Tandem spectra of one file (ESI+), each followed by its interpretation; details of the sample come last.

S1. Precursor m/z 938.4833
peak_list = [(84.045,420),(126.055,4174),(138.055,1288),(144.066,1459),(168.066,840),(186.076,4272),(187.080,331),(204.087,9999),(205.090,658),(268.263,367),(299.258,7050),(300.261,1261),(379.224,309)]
Small ions: 168.066 C8H10NO3+, 144.066 C6H10NO3+, 138.055 C7H8NO2+, 126.055 C6H8NO2+. Formula: undetermined. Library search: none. Eluted at 6.7 min.

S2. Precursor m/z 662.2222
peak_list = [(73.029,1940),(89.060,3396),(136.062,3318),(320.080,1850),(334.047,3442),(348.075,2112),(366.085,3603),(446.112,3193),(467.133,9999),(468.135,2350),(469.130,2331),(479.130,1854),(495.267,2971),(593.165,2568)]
Small ions: 136.062 C5H6N5+, 89.060 C4H9O2+. Commonly read as 136.062 (protonated adenine), 89.060 (polyethylene glycol unit), though other structures fit. Formula: undetermined. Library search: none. Eluted at 6.7 min.

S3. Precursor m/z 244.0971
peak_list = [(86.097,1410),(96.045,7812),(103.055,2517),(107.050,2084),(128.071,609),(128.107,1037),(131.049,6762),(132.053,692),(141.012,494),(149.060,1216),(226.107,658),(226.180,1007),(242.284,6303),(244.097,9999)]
Assigned ions: 131.049 C9H7O+, 107.050 C7H7O+, 103.055 C8H7+, 96.045 C5H6NO+. Best ion formula, uncertain: C14H14NO3+. Eluted at 6.7 min.
Candidates for C14H14NO3 [M]+, with the chance of each: 2-(3-hydroxypyridin-1-ium-1-yl)-3-phenylpropanoate, O=C(O)C(Cc1ccccc1)[n+]1cccc(O)c1, p=0.30; none of these, p=0.70

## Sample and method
Sample origin: Streptomyces nojiriensis
Acquired on: Q Exactive HF
Preparation in this study: Culture extract analysed by LC-MS/MS on a Q Exactive HF; HPLC with UV detection at 310 and 420 nm; molecular networking on GNPS.
Study design: Culture extracts of Streptomyces nojiriensis JCM 3382 were profiled by LC-MS/MS and GNPS molecular networking to detect secondary metabolites such as nojirimycin, tambromycins, setomimycin and linearmycins. The three runs are replicate extracts of one strain with no comparison groups.
Sample: material: culture extract; genotype: wild type; strain: JCM 3382; genome: CP071139
Title: LC-MS/MS analaysis of Streptomyces nojiriensis JCM 3382 for secondary metabolite screening
Tags: Streptomyces nojiriensis JCM 3382, antibiotics, nojirimycin, biosynthetic gene cluster, secondary metabolism, comparative genomics
